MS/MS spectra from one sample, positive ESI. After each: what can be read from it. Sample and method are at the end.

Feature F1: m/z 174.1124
strong (>30%): 86.097 [C5H12N+ loss of C3H4O3] 128.019
medium (5-30%): 132.102 [C6H14NO2+ loss of C2H2O] 128.107 [C7H14NO+ loss of CH2O2] 146.030 146.081 [C6H12NO3+ loss of C2H4] 119.019 113.964 160.013 100.024 131.974
weak (<5%): 114.055 137.030 57.034 105.003 84.960
What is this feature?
C8H16NO3+; most likely C8H15NO3 as [M+H]+. No structure assigned. Likely class: Carboxylic acids and derivatives. Confidence 0.90.
Ranked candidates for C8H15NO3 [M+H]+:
  N-acetyl-l-leucine, CC(=O)NC(CC(C)C)C(=O)O: 36%
  N-Acetyl-allo-isoleucine, CCC(C)C(NC(C)=O)C(=O)O: 18%
  N-acetyl-d-norleucine, CCCCC(NC(C)=O)C(=O)O: 6%
  not listed: 40%

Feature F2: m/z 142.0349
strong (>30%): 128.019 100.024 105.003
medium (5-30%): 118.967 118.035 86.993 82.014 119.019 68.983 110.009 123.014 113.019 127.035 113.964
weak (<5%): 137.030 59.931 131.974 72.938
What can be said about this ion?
Losses from the precursor: CH4O to 110.009, C2H2O to 100.024, C2H4O2 to 82.014. Formula: undetermined. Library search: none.

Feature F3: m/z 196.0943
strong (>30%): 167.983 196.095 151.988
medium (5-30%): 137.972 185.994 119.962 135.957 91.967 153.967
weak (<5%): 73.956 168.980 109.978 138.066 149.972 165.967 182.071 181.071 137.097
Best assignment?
The ion is C8H15NNaO3+. Another ion of the same compound would help confirm this. Some main peaks are unassigned, so the spectrum may be mixed.

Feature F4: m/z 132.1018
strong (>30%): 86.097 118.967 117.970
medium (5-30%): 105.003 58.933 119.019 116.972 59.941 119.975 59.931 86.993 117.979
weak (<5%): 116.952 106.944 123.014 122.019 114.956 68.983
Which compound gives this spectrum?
C6H14NO2+; most likely C6H13NO2 as [M+H]+. No structure assigned. Some main peaks are unassigned, so the spectrum may be mixed.

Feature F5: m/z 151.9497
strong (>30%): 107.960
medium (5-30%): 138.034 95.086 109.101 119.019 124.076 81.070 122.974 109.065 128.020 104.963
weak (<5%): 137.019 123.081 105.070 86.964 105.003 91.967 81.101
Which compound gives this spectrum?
Losses from the precursor: CO2 to 107.960. Formula: undetermined. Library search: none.

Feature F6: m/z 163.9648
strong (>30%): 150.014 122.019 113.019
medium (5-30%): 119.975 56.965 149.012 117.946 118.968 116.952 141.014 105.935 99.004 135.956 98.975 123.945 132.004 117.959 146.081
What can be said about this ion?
Losses from the precursor: CO2 to 119.975, CH2O2 to 117.959. Formula: undetermined. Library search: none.

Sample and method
Mass spectrometer: Q Exactive
Run type: standard
Method: Q Exactive, positive mode
Material: chemical standard
Title: MSMS-Chooser Methods - Q Exactive
MassIVE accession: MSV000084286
